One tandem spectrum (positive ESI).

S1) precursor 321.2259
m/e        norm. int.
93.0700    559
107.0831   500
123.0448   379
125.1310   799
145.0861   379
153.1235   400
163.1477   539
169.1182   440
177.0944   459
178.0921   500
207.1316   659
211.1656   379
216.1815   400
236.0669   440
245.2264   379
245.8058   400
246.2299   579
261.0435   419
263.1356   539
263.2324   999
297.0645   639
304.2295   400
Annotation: Ion formula probably C16H33O6+. The call may need more than this one scan. RT = 373 s

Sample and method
Species: Homo sapiens
MS platform: maXis
Preparation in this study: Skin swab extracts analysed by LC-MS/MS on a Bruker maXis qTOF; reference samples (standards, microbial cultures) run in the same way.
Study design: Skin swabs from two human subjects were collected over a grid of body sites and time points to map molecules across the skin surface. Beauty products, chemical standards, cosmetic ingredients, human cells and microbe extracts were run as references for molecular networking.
Material: skin swab
Data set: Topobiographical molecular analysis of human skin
